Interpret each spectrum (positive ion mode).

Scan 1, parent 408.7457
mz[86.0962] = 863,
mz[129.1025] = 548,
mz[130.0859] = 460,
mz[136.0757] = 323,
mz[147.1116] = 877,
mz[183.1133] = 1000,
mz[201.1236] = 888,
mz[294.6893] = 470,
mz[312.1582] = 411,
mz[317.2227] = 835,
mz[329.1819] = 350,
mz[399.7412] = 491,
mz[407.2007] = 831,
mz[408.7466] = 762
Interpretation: Small ions: 136.0757 C8H10NO+, 130.0859 C6H12NO2+, 129.1025 C6H13N2O+, 86.0962 C5H12N+. RT = 2.1 min

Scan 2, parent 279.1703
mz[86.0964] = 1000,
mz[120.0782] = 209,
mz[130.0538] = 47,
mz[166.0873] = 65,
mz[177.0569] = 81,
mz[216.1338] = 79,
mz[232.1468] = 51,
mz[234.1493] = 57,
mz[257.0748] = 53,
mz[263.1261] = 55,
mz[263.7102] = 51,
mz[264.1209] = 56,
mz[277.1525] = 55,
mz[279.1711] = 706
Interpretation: Ion C15H23N2O3+, likely [M+H]+ of C15H22N2O3; structure open. Confidence 0.82. RT = 2.1 min.
Fragment ions: 86.0964 = C5H12N+; 234.1493 = C14H20NO2+; 279.1711 = C15H23N2O3+ precursor
Ranked candidates for C15H22N2O3 [M+H]+: H-Leu-Phe-OH, CC(C)CC(N)C(=O)NC(Cc1ccccc1)C(=O)O, p=0.20; H-Ile-Phe, CCC(C)C(N)C(=O)NC(Cc1ccccc1)C(=O)O, p=0.04; something else, p=0.76

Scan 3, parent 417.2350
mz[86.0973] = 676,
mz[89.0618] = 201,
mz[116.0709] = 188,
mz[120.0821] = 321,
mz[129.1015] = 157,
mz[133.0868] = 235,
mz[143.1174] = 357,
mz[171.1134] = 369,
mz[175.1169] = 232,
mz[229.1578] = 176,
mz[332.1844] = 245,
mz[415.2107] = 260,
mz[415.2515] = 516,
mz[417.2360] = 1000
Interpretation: Small ions: 171.1134 C8H15N2O2+, 116.0709 C5H10NO2+. RT = 2.2 min

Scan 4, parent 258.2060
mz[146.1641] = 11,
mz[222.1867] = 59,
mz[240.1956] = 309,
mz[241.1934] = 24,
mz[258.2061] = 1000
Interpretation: Ion C14H28NO3+, likely [M+H]+ of C14H27NO3; structure open. A better scan would help confirm this. Confidence 0.84. RT = 2.2 min.
Fragment ions: 240.1956 = C14H26NO2+; 258.2061 = C14H28NO3+ precursor

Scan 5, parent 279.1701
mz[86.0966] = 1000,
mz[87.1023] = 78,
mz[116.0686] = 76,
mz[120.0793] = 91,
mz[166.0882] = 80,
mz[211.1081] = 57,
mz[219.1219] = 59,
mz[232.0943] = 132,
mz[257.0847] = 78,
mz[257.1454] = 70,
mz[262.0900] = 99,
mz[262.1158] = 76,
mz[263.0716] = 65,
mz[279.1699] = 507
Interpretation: Ion C15H23N2O3+, likely [M+H]+ of C15H22N2O3; structure open. Confidence 0.80. RT = 2.2 min.
Fragment ions: 86.0966 = C5H12N+; 211.1081 = C10H15N2O3+; 279.1699 = C15H23N2O3+ precursor

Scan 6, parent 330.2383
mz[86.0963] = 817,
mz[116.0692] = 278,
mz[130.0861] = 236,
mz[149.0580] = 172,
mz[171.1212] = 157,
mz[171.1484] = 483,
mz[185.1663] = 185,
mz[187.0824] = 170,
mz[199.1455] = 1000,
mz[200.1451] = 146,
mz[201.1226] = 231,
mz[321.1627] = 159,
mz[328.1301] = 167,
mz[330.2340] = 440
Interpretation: The ion is C16H32N3O4+. A better scan would help confirm this. RT = 2.2 min

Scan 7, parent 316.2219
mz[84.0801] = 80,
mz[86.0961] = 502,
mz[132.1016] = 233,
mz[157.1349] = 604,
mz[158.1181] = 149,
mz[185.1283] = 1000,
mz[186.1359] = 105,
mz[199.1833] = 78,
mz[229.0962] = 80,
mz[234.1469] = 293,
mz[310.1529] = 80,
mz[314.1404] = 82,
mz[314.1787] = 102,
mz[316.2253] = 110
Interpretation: Ion C15H30N3O4+, likely [M+H]+ of C15H29N3O4; structure open. A better scan would help confirm this. Confidence 0.79. RT = 2.2 min.
Fragment ions: 84.0801 = C5H10N+; 86.0961 = C5H12N+; 132.1016 = C6H14NO2+; 158.1181 = C8H16NO2+; 185.1283 = C9H17N2O2+; 316.2253 = C15H30N3O4+ precursor

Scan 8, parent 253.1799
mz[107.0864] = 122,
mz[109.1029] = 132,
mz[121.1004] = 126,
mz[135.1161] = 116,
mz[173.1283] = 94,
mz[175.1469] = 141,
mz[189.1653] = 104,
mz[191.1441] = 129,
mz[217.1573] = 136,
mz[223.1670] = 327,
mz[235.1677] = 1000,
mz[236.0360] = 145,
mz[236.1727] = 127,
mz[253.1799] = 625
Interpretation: The ion is C15H25O3+. RT = 2.2 min

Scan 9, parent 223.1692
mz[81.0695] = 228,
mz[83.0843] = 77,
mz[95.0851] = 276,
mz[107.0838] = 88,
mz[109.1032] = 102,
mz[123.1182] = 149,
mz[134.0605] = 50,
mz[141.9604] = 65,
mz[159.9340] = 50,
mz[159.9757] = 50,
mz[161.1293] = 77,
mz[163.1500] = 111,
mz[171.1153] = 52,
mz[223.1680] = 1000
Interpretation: The ion is C14H23O2+. RT = 2.2 min

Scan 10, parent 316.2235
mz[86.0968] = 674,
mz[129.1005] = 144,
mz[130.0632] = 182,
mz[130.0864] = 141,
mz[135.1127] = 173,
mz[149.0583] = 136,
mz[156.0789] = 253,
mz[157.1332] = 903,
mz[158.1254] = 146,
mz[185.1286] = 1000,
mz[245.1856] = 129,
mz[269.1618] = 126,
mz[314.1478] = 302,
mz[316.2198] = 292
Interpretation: Ion C15H30N3O4+, likely [M+H]+ of C15H29N3O4; structure open. A better scan would help confirm this. Confidence 0.82. RT = 2.2 min.
Fragment ions: 86.0968 = C5H12N+; 130.0864 = C6H12NO2+; 135.1127 = C5H15N2O2+; 149.0583 = C7H7N3O+•; 157.1332 = C8H17N2O+; 185.1286 = C9H17N2O2+; 245.1856 = C12H25N2O3+; 269.1618 = C14H23NO4+•; 316.2198 = C15H30N3O4+ precursor

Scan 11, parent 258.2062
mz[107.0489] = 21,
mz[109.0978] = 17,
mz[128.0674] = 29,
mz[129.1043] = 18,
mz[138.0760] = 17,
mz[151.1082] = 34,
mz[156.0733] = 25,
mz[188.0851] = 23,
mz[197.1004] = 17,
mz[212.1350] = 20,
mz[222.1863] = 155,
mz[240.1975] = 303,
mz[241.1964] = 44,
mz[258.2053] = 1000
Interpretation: Best ion formula, uncertain: C14H28NO3+. RT = 2.2 min

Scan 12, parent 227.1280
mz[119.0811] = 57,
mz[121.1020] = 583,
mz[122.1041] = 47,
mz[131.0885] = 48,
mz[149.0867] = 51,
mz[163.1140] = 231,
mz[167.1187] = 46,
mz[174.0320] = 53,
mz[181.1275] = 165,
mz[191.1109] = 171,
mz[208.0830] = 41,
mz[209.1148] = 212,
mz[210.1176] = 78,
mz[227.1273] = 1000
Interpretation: Best ion formula, uncertain: C12H19O4+. RT = 2.2 min

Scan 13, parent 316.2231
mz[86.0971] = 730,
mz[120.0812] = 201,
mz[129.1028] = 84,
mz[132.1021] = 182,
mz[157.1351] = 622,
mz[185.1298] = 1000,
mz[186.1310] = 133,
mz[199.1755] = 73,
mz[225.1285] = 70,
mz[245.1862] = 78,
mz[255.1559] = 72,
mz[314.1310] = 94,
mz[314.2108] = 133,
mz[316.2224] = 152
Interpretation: The ion is C15H30N3O4+. A better scan would help confirm this. RT = 2.2 min

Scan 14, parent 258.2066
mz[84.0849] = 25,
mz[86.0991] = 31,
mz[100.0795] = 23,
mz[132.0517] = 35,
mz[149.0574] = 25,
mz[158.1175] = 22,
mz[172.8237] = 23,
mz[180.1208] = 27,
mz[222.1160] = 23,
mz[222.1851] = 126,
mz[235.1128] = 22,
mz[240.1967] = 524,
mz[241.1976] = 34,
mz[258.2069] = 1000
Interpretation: Ion C14H28NO3+, likely [M+H]+ of C14H27NO3; structure open. Confidence 0.79. RT = 2.2 min.
Fragment ions: 158.1175 = C8H16NO2+; 222.1851 = C14H24NO+; 240.1967 = C14H26NO2+; 258.2069 = C14H28NO3+ precursor

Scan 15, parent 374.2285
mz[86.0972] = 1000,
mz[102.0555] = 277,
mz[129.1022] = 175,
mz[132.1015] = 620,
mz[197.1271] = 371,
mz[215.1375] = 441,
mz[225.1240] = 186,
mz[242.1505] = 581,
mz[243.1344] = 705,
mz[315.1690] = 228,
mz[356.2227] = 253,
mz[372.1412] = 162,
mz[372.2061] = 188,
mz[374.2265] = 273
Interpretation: Ion C17H32N3O6+, likely [M+H]+ of C17H31N3O6; structure open. Confidence 0.78. RT = 2.3 min.
Fragment ions: 86.0972 = C5H12N+; 102.0555 = C4H8NO2+; 129.1022 = C6H13N2O+; 132.1015 = C6H14NO2+; 225.1240 = C11H17N2O3+; 242.1505 = C11H20N3O3+; 243.1344 = C11H19N2O4+; 374.2265 = C17H32N3O6+ precursor
Ranked candidates for C17H31N3O6 [M+H]+: Glu-Ile-Leu, CCC(C)C(NC(=O)C(N)CCC(=O)O)C(=O)NC(CC(C)C)C(=O)O, p=0.12; Ile-Glu-Ile, CCC(C)C(N)C(=O)NC(CCC(=O)O)C(=O)NC(C(=O)O)C(C)CC, p=0.12; Glu-Leu-Ile, CCC(C)C(NC(=O)C(CC(C)C)NC(=O)C(N)CCC(=O)O)C(=O)O, p=0.07; Leu-Glu-Leu, CC(C)CC(N)C(=O)NC(CCC(=O)O)C(=O)NC(CC(C)C)C(=O)O, p=0.05; something else, p=0.64

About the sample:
Organism or sample type: Mus musculus
Acquired on: maXis
Preparation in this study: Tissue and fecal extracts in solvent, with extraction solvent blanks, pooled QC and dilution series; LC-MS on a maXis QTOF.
Treatment: saline control
Material: cecum
Data set: CalTech murine model autism study
Tags: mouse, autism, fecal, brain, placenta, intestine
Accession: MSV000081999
